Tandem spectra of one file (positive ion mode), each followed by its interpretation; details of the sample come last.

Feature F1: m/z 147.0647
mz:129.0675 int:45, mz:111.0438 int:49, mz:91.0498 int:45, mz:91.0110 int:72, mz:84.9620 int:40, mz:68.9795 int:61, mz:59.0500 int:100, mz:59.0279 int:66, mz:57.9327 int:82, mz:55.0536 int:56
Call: Likely formula C6H10O4 ([M+H]+, ion C6H11O4+). Much of the strong signal is not assigned to this ion. RT 15.6 min.

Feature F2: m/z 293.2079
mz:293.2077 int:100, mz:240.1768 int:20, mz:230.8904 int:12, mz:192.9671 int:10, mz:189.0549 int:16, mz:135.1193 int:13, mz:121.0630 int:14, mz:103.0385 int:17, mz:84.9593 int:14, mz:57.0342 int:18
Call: Tentative composition C16H30NaO3+. Another ion of the same compound would help confirm this. RT 15.8 min.

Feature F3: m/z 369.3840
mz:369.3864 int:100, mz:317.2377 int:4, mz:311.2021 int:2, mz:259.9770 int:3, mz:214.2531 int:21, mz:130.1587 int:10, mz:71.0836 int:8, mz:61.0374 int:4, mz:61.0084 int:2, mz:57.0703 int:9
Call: Formula candidates: C23H49N2O+ (31% of fragment height). RT 15.6 min.

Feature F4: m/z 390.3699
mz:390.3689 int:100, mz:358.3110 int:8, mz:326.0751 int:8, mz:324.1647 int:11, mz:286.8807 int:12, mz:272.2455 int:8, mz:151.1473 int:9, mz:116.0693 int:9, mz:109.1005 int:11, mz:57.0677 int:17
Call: Not annotated. RT 15.6 min.

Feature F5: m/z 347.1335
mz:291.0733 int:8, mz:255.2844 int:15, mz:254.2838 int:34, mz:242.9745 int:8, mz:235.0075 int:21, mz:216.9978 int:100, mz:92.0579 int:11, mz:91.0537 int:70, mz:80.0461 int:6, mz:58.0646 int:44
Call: No annotation. RT 15.8 min.

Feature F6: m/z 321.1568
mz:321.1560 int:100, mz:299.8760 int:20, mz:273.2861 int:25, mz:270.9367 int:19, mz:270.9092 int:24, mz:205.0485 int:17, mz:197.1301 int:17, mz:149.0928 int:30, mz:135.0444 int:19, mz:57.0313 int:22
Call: Tentative composition C18H22N2NaO2+. RT 15.1 min.

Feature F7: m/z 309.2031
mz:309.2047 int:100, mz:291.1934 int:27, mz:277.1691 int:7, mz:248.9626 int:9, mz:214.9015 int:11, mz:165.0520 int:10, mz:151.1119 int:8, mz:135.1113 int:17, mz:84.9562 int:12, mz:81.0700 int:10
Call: Not annotated. RT 15.5 min.

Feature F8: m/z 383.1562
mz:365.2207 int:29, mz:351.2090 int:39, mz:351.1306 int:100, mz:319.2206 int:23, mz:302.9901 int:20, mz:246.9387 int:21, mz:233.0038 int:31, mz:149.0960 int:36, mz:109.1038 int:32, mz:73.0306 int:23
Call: Losses from the precursor: CH4O to 351.1306. RT 15.3 min.

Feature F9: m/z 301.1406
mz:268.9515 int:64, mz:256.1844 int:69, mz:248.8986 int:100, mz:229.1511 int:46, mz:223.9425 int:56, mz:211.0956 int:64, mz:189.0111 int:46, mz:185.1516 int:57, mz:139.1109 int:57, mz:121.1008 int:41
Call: Tentative composition C16H22NaO4+. A better scan would help confirm this. Much of the strong signal is not assigned to this ion. RT 15.4 min.

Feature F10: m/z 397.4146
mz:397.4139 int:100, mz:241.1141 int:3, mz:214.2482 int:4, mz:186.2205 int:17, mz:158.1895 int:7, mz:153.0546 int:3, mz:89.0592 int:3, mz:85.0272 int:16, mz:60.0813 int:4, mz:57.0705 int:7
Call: Tentative composition C25H53N2O+. RT 15.6 min.

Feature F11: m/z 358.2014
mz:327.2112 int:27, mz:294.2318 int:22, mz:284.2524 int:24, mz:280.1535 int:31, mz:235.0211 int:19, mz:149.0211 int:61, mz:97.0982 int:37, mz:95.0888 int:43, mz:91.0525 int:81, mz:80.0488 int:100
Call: Tentative composition C21H28NO4+. A better scan would help confirm this. Much of the strong signal is not assigned to this ion. RT 15.7 min.

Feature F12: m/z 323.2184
mz:323.2217 int:19 "C19H31O4+ precursor", mz:304.9181 int:11, mz:291.1934 int:100 "C18H27O3+", mz:254.8645 int:9, mz:240.9255 int:10, mz:235.0414 int:14, mz:153.0527 int:11, mz:151.0473 int:20, mz:132.0676 int:9, mz:123.0805 int:13 "C8H11O+"
Call: Tentative composition C19H31O4+. A better scan would help confirm this. Estimated probability 0.70. RT 15.1 min.

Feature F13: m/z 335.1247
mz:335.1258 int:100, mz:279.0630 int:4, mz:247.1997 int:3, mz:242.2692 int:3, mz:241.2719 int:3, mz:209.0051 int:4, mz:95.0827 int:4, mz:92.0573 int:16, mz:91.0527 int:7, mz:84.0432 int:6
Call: Tentative composition C19H20NaO4+. A better scan would help confirm this. RT 15.6 min.

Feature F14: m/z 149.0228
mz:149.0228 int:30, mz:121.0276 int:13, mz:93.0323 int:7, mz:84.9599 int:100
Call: Tentative composition C8H5O3+. Much of the strong signal is not assigned to this ion. RT 15.6 min.

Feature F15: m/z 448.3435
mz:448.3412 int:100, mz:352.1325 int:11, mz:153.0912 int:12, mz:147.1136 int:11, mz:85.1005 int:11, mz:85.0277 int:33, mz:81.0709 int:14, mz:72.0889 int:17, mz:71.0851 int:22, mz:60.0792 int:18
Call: Tentative composition C27H46NO4+. A better scan would help confirm this. RT 15.9 min.

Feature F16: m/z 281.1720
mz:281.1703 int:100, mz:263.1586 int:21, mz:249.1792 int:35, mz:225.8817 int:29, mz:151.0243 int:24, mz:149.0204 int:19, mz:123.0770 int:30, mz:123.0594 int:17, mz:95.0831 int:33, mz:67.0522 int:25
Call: Tentative composition C14H26NaO4+. A better scan would help confirm this. RT 15.6 min.

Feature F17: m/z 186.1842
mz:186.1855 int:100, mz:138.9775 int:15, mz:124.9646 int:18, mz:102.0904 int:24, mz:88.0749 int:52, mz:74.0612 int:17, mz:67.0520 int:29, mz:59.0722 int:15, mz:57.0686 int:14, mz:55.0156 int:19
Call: Likely formula C11H23NO ([M+H]+, ion C11H24NO+). RT 15.2 min.

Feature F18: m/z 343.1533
mz:341.1302 int:5, mz:240.2299 int:26, mz:220.9885 int:6, mz:167.0021 int:12, mz:163.0744 int:100 "C10H11O2+", mz:105.0331 int:59 "C7H5O+", mz:96.0870 int:9, mz:60.0820 int:6, mz:57.0342 int:5 "C3H5O+", mz:51.0217 int:6 "C4H3+"
Call: Tentatively Di(propylene glycol) dibenzoate, CC(COCC(C)OC(=O)c1ccccc1)OC(=O)c1ccccc1 (C20H22O5, [M+H]+). A better scan would help confirm this. Estimated probability 0.57. RT 15.5 min.
Structure candidates for C20H22O5 [M+H]+, most likely first: Di(propylene glycol) dibenzoate, CC(COCC(C)OC(=O)c1ccccc1)OC(=O)c1ccccc1 (0.57); 2-(2-benzoyloxypropoxy)propyl benzoate, CC(COC(=O)c1ccccc1)OCC(C)OC(=O)c1ccccc1 (0.10); 3-(3-benzoyloxypropoxy)propyl benzoate, O=C(OCCCOCCCOC(=O)c1ccccc1)c1ccccc1 (0.09); 2-(1-benzoyloxypropan-2-yloxy)propyl benzoate, CC(COC(=O)c1ccccc1)OC(C)COC(=O)c1ccccc1 (0.08); none of these (0.16)

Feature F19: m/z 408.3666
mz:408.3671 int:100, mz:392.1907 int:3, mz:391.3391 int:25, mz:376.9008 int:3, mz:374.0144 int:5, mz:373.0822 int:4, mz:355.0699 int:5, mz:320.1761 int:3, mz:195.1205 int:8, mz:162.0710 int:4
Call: Tentative composition C22H50NO5+. A better scan would help confirm this. RT 15.3 min.

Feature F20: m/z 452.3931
mz:368.8612 int:11, mz:311.9308 int:10, mz:239.1483 int:86 "C10H23O6+", mz:221.1364 int:10, mz:161.0262 int:8, mz:133.0865 int:71, mz:119.0848 int:30 "C9H11+", mz:113.1320 int:9 "C8H17+", mz:89.0592 int:100, mz:71.0464 int:11
Call: Tentative composition C24H54NO6+. Estimated probability 0.69. RT 15.6 min.
Structure candidates for C24H50O6 [M+NH4]+, most likely first: CCCCCCCCCCCCCCOCCOCCOCCOCCOCCO (0.33); none of these (0.67)

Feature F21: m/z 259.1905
mz:194.9329 int:12, mz:147.0634 int:12, mz:129.0535 int:88 "C6H9O3+", mz:111.0431 int:71 "C6H7O2+", mz:111.0255 int:13, mz:101.0593 int:100 "C5H9O2+", mz:83.0480 int:11 "C5H7O+", mz:71.0850 int:18 "C5H11+", mz:57.0691 int:78 "C4H9+", mz:55.0538 int:16 "C4H7+"
Call: Likely Mono(2-ethylhexyl) adipate, CCCCC(CC)COC(=O)CCCCC(=O)O or a close isomer (C14H26O4, [M+H]+). Estimated probability 0.80. RT 15.5 min.
Structure candidates for C14H26O4 [M+H]+, most likely first: Mono(2-ethylhexyl) adipate, CCCCC(CC)COC(=O)CCCCC(=O)O (0.39); Diisobutyl adipate, CC(C)COC(=O)CCCCC(=O)OCC(C)C (0.04); none of these (0.57)

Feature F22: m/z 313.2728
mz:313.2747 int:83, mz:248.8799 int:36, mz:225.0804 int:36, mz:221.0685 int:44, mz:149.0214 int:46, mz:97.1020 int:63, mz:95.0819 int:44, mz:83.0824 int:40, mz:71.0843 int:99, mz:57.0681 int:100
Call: Unknown. RT 15.3 min.

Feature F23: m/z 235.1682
mz:235.1696 int:100 "C15H23O2+ precursor", mz:202.9790 int:4, mz:199.9592 int:3, mz:199.1924 int:3, mz:179.1049 int:37 "C11H15O2+", mz:161.0955 int:4 "C11H13O+", mz:145.0149 int:3, mz:116.9427 int:6, mz:109.1023 int:4, mz:57.0700 int:49 "C4H9+"
Call: Likely formula C15H22O2 ([M+H]+, ion C15H23O2+). A better scan would help confirm this. Estimated probability 0.84. RT 15.3 min.
Structure candidates for C15H22O2 [M+H]+, most likely first: 3,5-Ditert-butyl-4-hydroxybenzaldehyde, CC(C)(C)c1cc(C=O)cc(C(C)(C)C)c1O (0.30); Petasol, C=C(C)C1CC2(C)C(=CC1=O)CCC(O)C2C (0.30); 3,5-Di-tert-butylsalicylaldehyde, CC(C)(C)c1cc(C=O)c(O)c(C(C)(C)C)c1 (0.05); none of these (0.35)

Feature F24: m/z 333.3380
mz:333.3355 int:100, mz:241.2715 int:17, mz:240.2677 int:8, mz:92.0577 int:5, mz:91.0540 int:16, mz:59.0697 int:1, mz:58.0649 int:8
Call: No annotation. RT 15.3 min.

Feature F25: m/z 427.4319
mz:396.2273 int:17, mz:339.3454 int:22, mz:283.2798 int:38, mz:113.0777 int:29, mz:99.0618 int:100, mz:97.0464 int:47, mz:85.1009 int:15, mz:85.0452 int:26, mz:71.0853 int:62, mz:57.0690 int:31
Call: No annotation. RT 15.4 min.

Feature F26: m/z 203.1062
mz:203.1030 int:24, mz:185.0273 int:12, mz:174.0632 int:15, mz:161.0950 int:100 "C11H13O+", mz:146.0714 int:26 "C10H10O+•", mz:143.0812 int:12, mz:121.0619 int:12, mz:119.0840 int:13 "C9H11+", mz:77.0377 int:19 "C6H5+", mz:57.0684 int:29
Call: Likely formula C13H14O2 ([M+H]+, ion C13H15O2+). Estimated probability 0.80. RT 15.1 min.

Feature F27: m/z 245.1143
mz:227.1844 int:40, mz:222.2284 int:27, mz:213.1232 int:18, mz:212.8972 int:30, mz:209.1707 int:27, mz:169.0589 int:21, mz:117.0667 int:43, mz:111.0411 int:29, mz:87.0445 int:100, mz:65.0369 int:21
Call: Tentative composition C13H18NaO3+. RT 15.1 min.

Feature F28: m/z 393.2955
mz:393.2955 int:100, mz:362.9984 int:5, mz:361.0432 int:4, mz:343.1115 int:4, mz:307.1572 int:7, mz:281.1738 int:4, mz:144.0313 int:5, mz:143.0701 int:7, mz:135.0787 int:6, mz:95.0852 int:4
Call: Not annotated. RT 15.6 min.

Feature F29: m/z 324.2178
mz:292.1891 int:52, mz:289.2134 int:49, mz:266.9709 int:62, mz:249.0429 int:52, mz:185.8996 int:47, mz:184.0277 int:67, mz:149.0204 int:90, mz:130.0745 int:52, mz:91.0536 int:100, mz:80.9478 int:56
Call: Tentative composition C18H30NO4+. A better scan would help confirm this. Much of the strong signal is not assigned to this ion. RT 15.7 min.

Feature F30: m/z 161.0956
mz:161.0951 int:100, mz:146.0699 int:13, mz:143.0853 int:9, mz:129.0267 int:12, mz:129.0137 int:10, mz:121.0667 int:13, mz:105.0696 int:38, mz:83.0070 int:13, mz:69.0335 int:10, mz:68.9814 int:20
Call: Tentative composition C11H13O+. RT 15.1 min.

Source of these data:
Species: Mus musculus
MS platform: 6545 Q-TOF LC/MS
Study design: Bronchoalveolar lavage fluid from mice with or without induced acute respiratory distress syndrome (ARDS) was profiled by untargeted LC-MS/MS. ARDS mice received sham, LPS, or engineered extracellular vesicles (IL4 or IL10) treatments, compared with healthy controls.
Run details: material: bronchoalveolar lavage fluid; health: ARDS; latitude and longitude as deposited: 40.00 N, 83.02 W; treatment: ARDS, engineered EVs (IL10); extract: chloroform-methanol-water (1:3:1)
Project: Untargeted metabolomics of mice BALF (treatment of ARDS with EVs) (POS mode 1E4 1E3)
